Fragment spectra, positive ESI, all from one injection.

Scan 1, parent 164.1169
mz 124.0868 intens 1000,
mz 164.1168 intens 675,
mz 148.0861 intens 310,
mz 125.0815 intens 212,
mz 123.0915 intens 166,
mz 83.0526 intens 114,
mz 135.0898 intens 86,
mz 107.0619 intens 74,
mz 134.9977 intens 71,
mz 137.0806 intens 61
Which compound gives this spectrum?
Low-mass fragments fit 148.0861 C8H10N3+, 123.0915 C7H11N2+. Retention time: 10.1 min.

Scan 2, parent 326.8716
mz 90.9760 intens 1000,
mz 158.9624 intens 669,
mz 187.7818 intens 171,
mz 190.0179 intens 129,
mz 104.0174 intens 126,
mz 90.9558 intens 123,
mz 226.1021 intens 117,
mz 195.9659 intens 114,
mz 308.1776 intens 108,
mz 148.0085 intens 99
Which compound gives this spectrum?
Reads as inorganic or metal-containing ion. A better scan would help confirm this. Retention time: 10.1 min.

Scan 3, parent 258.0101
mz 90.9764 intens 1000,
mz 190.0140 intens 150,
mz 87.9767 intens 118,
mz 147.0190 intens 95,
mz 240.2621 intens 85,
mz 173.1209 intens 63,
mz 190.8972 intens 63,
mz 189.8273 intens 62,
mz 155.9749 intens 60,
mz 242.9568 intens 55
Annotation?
Reads as inorganic or metal-containing ion. Retention time: 10.1 min.

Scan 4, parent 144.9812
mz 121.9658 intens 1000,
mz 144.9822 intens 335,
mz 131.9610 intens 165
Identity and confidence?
Reads as inorganic or metal-containing ion. Retention time: 10.2 min.

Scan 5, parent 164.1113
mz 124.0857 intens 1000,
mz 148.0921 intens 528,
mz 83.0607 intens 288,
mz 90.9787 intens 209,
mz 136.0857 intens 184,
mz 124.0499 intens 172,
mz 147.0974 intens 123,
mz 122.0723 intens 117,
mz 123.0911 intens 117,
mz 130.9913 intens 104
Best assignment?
Unknown. Retention time: 10.2 min.

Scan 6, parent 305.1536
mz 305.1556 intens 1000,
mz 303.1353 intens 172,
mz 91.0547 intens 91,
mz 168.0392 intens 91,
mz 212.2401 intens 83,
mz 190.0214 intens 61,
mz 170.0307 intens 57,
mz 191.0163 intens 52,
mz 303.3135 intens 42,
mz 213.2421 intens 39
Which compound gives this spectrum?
Low-mass fragments fit 91.0547 C7H7+. Retention time: 10.2 min.

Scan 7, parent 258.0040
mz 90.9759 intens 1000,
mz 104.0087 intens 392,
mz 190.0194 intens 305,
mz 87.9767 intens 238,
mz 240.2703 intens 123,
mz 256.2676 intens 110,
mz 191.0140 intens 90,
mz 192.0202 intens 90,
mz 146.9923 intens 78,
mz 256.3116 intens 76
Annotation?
Unknown. Retention time: 10.2 min.

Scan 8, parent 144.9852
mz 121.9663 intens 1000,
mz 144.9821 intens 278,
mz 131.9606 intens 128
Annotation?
Reads as inorganic or metal-containing ion. A better scan would help confirm this. Retention time: 10.2 min.

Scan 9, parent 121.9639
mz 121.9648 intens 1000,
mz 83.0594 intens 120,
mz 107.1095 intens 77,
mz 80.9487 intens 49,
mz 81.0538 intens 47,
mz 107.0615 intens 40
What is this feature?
Reads as inorganic or metal-containing ion. A better scan would help confirm this. Retention time: 10.3 min.

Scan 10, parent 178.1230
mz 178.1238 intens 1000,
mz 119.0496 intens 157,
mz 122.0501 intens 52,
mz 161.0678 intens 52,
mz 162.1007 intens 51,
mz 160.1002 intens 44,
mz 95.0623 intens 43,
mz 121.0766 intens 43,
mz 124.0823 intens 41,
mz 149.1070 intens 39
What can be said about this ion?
Precursor loses C3H9N to 119.0496. Retention time: 10.3 min.

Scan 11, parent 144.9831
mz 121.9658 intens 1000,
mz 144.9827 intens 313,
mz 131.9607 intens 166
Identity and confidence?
Tentative composition C5H2N2NaS+. A better scan would help confirm this. Some main peaks are unassigned, so the spectrum may be mixed. Retention time: 10.4 min.

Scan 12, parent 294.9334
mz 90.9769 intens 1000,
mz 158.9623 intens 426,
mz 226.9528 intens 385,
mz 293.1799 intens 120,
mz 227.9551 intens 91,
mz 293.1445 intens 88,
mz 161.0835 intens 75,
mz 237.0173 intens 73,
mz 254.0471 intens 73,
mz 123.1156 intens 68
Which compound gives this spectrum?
Reads as inorganic or metal-containing ion. Retention time: 10.4 min.

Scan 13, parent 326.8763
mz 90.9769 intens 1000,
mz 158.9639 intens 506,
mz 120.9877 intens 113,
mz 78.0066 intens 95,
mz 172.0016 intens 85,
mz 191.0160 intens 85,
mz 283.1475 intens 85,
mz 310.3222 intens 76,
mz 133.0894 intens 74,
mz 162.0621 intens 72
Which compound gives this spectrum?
Likely salt cluster ion: C2H6O6Cl2Na4K+. A better scan would help confirm this. Retention time: 10.4 min.

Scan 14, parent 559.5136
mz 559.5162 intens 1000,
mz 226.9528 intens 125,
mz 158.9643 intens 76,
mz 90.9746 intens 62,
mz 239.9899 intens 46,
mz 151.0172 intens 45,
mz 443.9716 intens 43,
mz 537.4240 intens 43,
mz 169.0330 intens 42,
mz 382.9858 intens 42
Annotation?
Tentative composition C34H68N2NaO2+. Another ion of the same compound would help confirm this. Retention time: 10.4 min.

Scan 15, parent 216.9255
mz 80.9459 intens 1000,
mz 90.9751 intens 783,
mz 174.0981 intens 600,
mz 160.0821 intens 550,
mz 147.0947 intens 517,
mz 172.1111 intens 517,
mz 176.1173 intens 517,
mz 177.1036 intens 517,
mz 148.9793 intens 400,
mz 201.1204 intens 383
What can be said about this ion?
Reads as inorganic or metal-containing ion. A better scan would help confirm this. Retention time: 10.5 min.

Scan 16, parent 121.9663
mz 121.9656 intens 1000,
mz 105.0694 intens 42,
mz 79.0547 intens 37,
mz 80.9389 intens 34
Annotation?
Reads as inorganic or metal-containing ion. A better scan would help confirm this. Retention time: 10.5 min.

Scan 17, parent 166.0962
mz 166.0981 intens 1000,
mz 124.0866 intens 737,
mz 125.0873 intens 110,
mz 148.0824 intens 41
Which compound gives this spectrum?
C8H12N3O+; most likely C8H11N3O as [M+H]+. No structure assigned. Retention time: 10.5 min.
Peak formulas, by exact mass: 124.0866 C6H10N3+ (loss of C2H2O); 166.0981 precursor
Possible structures for C8H11N3O [M+H]+ (probability): N-(2,5-dimethylpyrimidin-4-yl)acetamide, CC(=O)Nc1nc(C)ncc1C (in silico), p=9%; CC(=O)Nc1cnc(C)nc1C (in silico), p=4%; CC(=O)Nc1nc(C)cnc1C (in silico), p=4%; not listed, p=83%

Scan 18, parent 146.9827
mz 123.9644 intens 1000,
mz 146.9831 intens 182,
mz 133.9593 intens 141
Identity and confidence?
Reads as inorganic or metal-containing ion. Retention time: 10.5 min.

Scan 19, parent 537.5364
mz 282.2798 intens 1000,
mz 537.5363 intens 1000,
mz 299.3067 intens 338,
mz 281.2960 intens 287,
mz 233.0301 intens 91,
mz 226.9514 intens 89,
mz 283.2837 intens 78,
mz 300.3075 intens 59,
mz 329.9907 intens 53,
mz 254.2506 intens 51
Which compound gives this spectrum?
C34H69N2O2+; most likely C34H68N2O2 as [M+H]+. No structure assigned. Likely class: Fatty Acyls. Retention time: 10.5 min.
Peak formulas, by exact mass: 281.2960 C18H37N2+; 282.2798 C18H36NO+; 299.3067 C18H39N2O+; 537.5363 precursor
Possible structures for C34H68N2O2 [M+H]+ (probability): N-[2-(hexadecanoylamino)ethyl]hexadecanamide, CCCCCCCCCCCCCCCC(=O)NCCNC(=O)CCCCCCCCCCCCCCC, p=38%; 2-hexyl-N-[2-(2-hexyldecanoylamino)ethyl]decanamide, CCCCCCCCC(CCCCCC)C(=O)NCCNC(=O)C(CCCCCC)CCCCCCCC, p=4%; not listed, p=58%

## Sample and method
MS platform: maXis
Study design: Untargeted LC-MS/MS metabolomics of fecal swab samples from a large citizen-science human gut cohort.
Run type: blank
Project: AmericanGut3K dataset
Tags: Fecal
